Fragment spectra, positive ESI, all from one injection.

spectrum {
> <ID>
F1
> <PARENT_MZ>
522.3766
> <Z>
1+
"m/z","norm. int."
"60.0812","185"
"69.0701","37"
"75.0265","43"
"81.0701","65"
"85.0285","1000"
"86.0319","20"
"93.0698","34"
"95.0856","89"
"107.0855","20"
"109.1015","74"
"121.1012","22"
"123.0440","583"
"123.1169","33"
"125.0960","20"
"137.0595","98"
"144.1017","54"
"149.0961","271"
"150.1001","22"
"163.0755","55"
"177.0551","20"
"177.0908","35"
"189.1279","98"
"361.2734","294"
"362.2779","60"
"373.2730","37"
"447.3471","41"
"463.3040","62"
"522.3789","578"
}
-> Likely formula C30H51NO6 ([M+H]+, ion C30H52NO6+). Likely class: Fatty Acyls. Elutes at 294 s.
Chance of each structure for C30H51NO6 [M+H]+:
C[N+](C)(C)CC(CC(=O)[O-])OC(=O)CCCCCCCCCCCCCCCCc1cc(O)cc(O)c1 (in silico): 13%
CC(CCCCCCCCCCCCCCc1cc(O)cc(O)c1)C(=O)OC(CC(=O)[O-])C[N+](C)(C)C (in silico): 4%
none of these: 83%
Peaks:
m/z 522.3789 precursor
m/z 463.3040 C27H43O6+ loss of C3H9N
m/z 447.3471 C28H47O4+ loss of C2H5NO2
m/z 361.2734 C23H37O3+
m/z 189.1279 C13H17O+
m/z 163.0755 C10H11O2+
m/z 149.0961 C10H13O+
m/z 144.1017 C7H14NO2+
m/z 137.0595 C8H9O2+
m/z 123.0440 C7H7O2+
m/z 109.1015 C8H13+
m/z 95.0856 C7H11+
m/z 85.0285 C4H5O2+
m/z 81.0701 C6H9+
m/z 60.0812 C3H10N+

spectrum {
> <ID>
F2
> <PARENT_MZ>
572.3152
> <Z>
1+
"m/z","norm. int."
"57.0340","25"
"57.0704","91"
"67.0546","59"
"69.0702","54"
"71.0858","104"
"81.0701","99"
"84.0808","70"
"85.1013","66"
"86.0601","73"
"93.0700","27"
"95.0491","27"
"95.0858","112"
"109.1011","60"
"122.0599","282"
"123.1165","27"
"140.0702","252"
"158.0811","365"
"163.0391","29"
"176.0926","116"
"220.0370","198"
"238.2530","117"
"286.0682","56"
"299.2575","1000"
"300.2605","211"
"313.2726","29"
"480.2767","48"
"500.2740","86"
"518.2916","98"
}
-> Small ions: 109.1011 C8H13+, 95.0858 C7H11+, 86.0601 C4H8NO+, 85.1013 C6H13+, 84.0808 C5H10N+, 81.0701 C6H9+, 71.0858 C5H11+, 69.0702 C5H9+, 67.0546 C5H7+, 57.0704 C4H9+. Elutes at 294 s.

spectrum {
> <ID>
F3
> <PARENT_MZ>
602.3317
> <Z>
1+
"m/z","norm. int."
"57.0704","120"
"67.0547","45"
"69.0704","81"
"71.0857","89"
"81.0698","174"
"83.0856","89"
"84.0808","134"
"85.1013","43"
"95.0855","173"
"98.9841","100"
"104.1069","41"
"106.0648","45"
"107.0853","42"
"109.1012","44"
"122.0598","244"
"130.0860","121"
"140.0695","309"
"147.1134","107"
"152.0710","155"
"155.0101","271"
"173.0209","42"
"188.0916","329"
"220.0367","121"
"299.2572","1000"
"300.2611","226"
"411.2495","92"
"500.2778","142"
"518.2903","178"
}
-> Small ions: 95.0855 C7H11+, 84.0808 C5H10N+, 83.0856 C6H11+, 81.0698 C6H9+, 71.0857 C5H11+, 69.0704 C5H9+, 57.0704 C4H9+. Elutes at 294 s.

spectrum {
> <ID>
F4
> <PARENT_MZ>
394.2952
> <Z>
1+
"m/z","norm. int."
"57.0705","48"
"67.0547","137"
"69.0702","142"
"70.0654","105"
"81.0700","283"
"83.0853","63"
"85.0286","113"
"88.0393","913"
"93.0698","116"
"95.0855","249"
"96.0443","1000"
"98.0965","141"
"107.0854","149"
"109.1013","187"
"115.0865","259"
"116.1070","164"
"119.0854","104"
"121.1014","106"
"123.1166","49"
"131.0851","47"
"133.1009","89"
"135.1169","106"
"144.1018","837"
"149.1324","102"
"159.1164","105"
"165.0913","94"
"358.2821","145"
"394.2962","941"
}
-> Ranked ion formulas (unconfirmed): C23H40NO4+ (score 0.67, explains 91%). Under C23H40NO4+: fragment formulas: 165.0913 C10H13O2+, 159.1164 C12H15+, 149.1324 C11H17+, 144.1018 C7H14NO2+, 135.1169 C10H15+, 133.1009 C10H13+, 131.0851 C10H11+, 123.1166 C9H15+, 121.1014 C9H13+, 119.0854 C9H11+, 116.1070 C6H14NO+, 109.1013 C8H13+, 107.0854 C8H11+, 98.0965 C6H12N+, 96.0443 C5H6NO+, 95.0855 C7H11+, 93.0698 C7H9+, 88.0393 C3H6NO2+, 85.0286 C4H5O2+, 83.0853 C6H11+, 81.0700 C6H9+, 70.0654 C4H8N+, 69.0702 C5H9+, 67.0547 C5H7+, 57.0705 C4H9+. Elutes at 294 s.

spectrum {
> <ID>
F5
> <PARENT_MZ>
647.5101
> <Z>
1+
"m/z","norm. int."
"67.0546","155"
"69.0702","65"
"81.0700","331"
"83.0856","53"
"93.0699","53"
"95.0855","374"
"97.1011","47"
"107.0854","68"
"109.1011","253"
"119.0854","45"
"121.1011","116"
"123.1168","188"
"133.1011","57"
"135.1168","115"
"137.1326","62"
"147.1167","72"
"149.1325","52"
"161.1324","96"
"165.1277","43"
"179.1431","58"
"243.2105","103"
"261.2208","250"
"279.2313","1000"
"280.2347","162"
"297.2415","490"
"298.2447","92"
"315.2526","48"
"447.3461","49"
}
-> Ion formula probably C36H71O9+. Another ion of the same compound would help confirm this. Elutes at 295 s.
Peaks:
m/z 315.2526 C18H35O4+
m/z 297.2415 C18H33O3+
m/z 279.2313 C18H31O2+
m/z 261.2208 C18H29O+
m/z 243.2105 C18H27+
m/z 179.1431 C12H19O+
m/z 165.1277 C11H17O+
m/z 161.1324 C12H17+
m/z 149.1325 C11H17+
m/z 147.1167 C11H15+
m/z 137.1326 C10H17+
m/z 135.1168 C10H15+
m/z 133.1011 C10H13+
m/z 123.1168 C9H15+
m/z 121.1011 C9H13+
m/z 119.0854 C9H11+
m/z 109.1011 C8H13+
m/z 107.0854 C8H11+
m/z 97.1011 C7H13+
m/z 95.0855 C7H11+
m/z 93.0699 C7H9+
m/z 83.0856 C6H11+
m/z 81.0700 C6H9+
m/z 69.0702 C5H9+
m/z 67.0546 C5H7+

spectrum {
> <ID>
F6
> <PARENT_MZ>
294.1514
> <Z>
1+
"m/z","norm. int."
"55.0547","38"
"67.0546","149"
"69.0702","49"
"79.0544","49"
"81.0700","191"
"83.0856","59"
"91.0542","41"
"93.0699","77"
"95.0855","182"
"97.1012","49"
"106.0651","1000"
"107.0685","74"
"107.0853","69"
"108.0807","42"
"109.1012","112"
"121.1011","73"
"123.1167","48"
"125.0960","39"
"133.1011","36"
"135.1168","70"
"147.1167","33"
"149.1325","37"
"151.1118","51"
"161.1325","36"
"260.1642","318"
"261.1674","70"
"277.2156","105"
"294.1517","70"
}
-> Ion formula probably C16H24NO2S+. Elutes at 296 s.
Peaks:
m/z 294.1517 precursor
m/z 260.1642 C16H22NO2+ loss of H2S
m/z 151.1118 C10H15O+
m/z 135.1168 C10H15+
m/z 123.1167 C9H15+
m/z 121.1011 C9H13+
m/z 109.1012 C8H13+
m/z 108.0807 C7H10N+
m/z 107.0853 C8H11+
m/z 106.0651 C7H8N+
m/z 97.1012 C7H13+
m/z 95.0855 C7H11+
m/z 93.0699 C7H9+
m/z 91.0542 C7H7+
m/z 83.0856 C6H11+
m/z 81.0700 C6H9+
m/z 79.0544 C6H7+
m/z 69.0702 C5H9+
m/z 67.0546 C5H7+

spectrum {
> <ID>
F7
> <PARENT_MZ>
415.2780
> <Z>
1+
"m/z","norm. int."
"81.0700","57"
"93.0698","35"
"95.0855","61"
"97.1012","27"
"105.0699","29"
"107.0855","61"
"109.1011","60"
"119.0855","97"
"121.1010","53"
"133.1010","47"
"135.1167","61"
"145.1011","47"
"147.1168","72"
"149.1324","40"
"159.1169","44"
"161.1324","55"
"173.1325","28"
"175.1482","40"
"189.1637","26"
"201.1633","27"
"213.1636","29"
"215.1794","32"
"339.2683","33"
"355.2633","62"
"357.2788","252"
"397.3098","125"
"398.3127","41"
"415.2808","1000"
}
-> [M+Na]+ of C24H40O4; probably ChenoDeoxyCholic acid, CC(CCC(=O)O)C1CCC2C3C(O)CC4CC(O)CCC4(C)C3CCC12C or a near isomer. Likely class: Steroids and steroid derivatives. Elutes at 297 s.
Chance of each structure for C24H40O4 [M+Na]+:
Deoxycholic acid, CC(CCC(=O)O)C1CCC2C3CCC4CC(O)CCC4(C)C3CC(O)C12C: 30%
CC(CCC(=O)O)C1CCC2C3CCC4CC(O)CCC4(C)C3C(O)CC12C: 7%
ChenoDeoxyCholic acid, CC(CCC(=O)O)C1CCC2C3C(O)CC4CC(O)CCC4(C)C3CCC12C: 7%
none of these: 56%
Peaks:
m/z 415.2808 precursor
m/z 215.1794 C16H23+
m/z 213.1636 C16H21+
m/z 201.1633 C15H21+
m/z 189.1637 C14H21+
m/z 175.1482 C13H19+
m/z 173.1325 C13H17+
m/z 161.1324 C12H17+
m/z 159.1169 C12H15+
m/z 149.1324 C11H17+
m/z 147.1168 C11H15+
m/z 145.1011 C11H13+
m/z 135.1167 C10H15+
m/z 133.1010 C10H13+
m/z 121.1010 C9H13+
m/z 119.0855 C9H11+
m/z 109.1011 C8H13+
m/z 107.0855 C8H11+
m/z 105.0699 C8H9+
m/z 97.1012 C7H13+
m/z 95.0855 C7H11+
m/z 93.0698 C7H9+
m/z 81.0700 C6H9+

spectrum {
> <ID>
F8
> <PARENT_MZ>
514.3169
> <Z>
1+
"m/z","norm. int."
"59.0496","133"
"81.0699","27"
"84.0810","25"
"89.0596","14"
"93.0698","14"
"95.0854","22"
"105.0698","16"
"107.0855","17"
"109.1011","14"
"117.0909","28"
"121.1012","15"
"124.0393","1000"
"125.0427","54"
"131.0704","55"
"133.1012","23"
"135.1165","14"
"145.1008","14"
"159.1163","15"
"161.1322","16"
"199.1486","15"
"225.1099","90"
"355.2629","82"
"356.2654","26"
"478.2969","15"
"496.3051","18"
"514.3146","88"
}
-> Tentatively CC(CCC(=O)O)C1CCC2C3C(O)CC4CC(OC(=O)c5ccncc5)CCC4(C)C3CC(O)C12C or a related isomer (C30H43NO6, [M+H]+). Likely class: Steroids and steroid derivatives. Elutes at 298 s.
Chance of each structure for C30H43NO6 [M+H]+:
CC(CCC(=O)O)C1CCC2C3C(O)CC4CC(OC(=O)c5ccncc5)CCC4(C)C3CC(O)C12C: 40%
CC(CCC(=O)O)C1CCC2C3C(O)CC4CC(OC(=O)c5cccnc5)CCC4(C)C3CC(O)C12C (in silico): 6%
none of these: 54%
Peaks:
m/z 514.3146 precursor
m/z 355.2629 C24H35O2+
m/z 131.0704 C6H11O3+
m/z 124.0393 C6H6NO2+
m/z 59.0496 C3H7O+

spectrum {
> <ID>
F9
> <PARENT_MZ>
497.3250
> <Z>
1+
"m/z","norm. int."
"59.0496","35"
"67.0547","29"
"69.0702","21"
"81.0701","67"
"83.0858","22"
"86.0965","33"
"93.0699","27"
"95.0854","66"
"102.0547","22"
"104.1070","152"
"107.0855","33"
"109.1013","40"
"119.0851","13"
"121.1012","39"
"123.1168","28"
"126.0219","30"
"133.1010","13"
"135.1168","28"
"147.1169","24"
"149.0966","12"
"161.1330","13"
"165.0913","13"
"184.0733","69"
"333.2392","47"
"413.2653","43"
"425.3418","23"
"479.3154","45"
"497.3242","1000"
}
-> Precursor loses H2O to 479.3154. Small ions: 161.1330 C12H17+, 147.1169 C11H15+, 135.1168 C10H15+, 133.1010 C10H13+, 123.1168 C9H15+, 121.1012 C9H13+, 119.0851 C9H11+, 109.1013 C8H13+, 107.0855 C8H11+, 104.1070 C5H14NO+, 102.0547 C4H8NO2+, 95.0854 C7H11+, 93.0699 C7H9+, 86.0965 C5H12N+, 83.0858 C6H11+, 81.0701 C6H9+, 69.0702 C5H9+, 67.0547 C5H7+, 59.0496 C3H7O+. Elutes at 298 s.

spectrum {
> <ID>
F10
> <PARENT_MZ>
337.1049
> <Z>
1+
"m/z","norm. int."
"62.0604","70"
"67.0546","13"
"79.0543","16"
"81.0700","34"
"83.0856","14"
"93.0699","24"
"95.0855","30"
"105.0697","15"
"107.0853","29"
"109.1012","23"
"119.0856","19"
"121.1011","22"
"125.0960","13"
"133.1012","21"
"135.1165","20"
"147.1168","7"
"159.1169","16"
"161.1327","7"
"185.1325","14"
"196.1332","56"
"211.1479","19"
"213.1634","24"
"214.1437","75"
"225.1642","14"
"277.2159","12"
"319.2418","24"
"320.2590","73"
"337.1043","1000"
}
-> Likely formula C18H18O5 ([M+Na]+, ion C18H18NaO5+). Elutes at 299 s.

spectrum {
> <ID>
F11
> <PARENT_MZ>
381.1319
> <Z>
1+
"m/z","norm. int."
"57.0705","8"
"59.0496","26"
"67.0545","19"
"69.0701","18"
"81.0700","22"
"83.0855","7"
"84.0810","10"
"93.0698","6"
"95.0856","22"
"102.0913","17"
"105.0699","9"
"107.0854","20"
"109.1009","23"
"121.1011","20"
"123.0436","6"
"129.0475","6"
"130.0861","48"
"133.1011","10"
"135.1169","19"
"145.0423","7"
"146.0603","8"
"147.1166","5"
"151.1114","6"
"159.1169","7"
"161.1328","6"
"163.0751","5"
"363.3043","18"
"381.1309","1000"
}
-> Small ions: 161.1328 C12H17+, 159.1169 C12H15+, 147.1166 C11H15+, 135.1169 C10H15+, 133.1011 C10H13+, 121.1011 C9H13+, 109.1009 C8H13+, 107.0854 C8H11+, 105.0699 C8H9+, 95.0856 C7H11+, 93.0698 C7H9+, 84.0810 C5H10N+, 83.0855 C6H11+, 81.0700 C6H9+, 69.0701 C5H9+, 67.0545 C5H7+, 59.0496 C3H7O+, 57.0705 C4H9+. Ranked ion formulas (unconfirmed): C14H25N2O8S+ (score 0.20, explains 95%). Elutes at 299 s.

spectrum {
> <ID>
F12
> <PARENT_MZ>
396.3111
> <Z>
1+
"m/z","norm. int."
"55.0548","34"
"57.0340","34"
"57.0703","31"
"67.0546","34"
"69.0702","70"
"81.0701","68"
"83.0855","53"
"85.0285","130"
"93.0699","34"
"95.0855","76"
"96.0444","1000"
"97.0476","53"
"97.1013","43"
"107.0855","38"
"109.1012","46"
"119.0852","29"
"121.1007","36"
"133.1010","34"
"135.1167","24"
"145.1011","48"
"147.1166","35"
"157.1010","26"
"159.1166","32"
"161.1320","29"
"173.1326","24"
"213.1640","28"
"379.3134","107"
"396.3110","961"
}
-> Ion formula probably C23H42NO4+. Elutes at 300 s.
Peaks:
m/z 396.3110 precursor
m/z 145.1011 C11H13+
m/z 109.1012 C8H13+
m/z 97.1013 C7H13+
m/z 96.0444 C5H6NO+
m/z 95.0855 C7H11+
m/z 85.0285 C4H5O2+
m/z 83.0855 C6H11+
m/z 81.0701 C6H9+
m/z 69.0702 C5H9+

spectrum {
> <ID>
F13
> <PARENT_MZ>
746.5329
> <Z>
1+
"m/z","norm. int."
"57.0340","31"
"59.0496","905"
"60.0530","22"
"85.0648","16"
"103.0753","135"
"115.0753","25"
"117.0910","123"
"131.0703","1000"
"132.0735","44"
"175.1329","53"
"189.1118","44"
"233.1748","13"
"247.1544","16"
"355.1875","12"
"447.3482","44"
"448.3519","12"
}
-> Small ions: 59.0496 C3H7O+. Ranked ion formulas (unconfirmed): C40H77NO9P+ (score 0.47, explains 92%). Elutes at 300 s.

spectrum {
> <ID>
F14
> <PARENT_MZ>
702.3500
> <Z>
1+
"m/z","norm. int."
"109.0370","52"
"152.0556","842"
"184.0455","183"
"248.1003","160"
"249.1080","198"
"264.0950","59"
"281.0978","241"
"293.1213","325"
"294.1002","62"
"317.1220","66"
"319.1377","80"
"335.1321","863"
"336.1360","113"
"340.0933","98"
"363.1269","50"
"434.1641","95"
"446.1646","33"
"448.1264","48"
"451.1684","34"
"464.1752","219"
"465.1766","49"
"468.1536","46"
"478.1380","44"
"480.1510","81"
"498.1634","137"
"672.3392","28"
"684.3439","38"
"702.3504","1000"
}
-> Likely formula C33H53N5O8S ([M+Na]+, ion C33H53N5NaO8S+). Elutes at 300 s.
Peaks:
m/z 702.3504 precursor
m/z 684.3439 C33H51N5NaO7S+ loss of H2O
m/z 109.0370 C3H6N2NaO+

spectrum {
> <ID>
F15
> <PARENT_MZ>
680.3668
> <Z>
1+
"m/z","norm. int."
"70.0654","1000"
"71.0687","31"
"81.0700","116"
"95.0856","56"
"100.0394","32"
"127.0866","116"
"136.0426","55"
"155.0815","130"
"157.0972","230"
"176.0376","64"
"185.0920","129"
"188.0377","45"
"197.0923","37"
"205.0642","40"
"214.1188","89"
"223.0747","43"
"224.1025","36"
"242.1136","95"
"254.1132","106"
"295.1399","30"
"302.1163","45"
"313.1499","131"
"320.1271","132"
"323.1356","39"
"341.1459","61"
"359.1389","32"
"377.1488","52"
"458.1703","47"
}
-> Likely formula C33H53N5O8S ([M+H]+, ion C33H54N5O8S+). Another ion of the same compound would help confirm this. Elutes at 301 s.
Peaks:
m/z 458.1703 C18H28N5O7S+
m/z 377.1488 C14H25N4O6S+
m/z 341.1459 C14H21N4O6+
m/z 254.1132 C11H16N3O4+
m/z 242.1136 C10H16N3O4+
m/z 214.1188 C9H16N3O3+
m/z 188.0377 C7H10NO3S+
m/z 185.0920 C8H13N2O3+
m/z 176.0376 C6H10NO3S+
m/z 157.0972 C7H13N2O2+
m/z 155.0815 C7H11N2O2+
m/z 136.0426 C4H10NO2S+
m/z 127.0866 C6H11N2O+
m/z 95.0856 C7H11+
m/z 81.0700 C6H9+
m/z 70.0654 C4H8N+

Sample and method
Source: Mus musculus
Mass spectrometer: Q Exactive
Strain: C57BL/6N
Method: C18 UHPLC, Q Exactive, positive mode
Material: feces
Study: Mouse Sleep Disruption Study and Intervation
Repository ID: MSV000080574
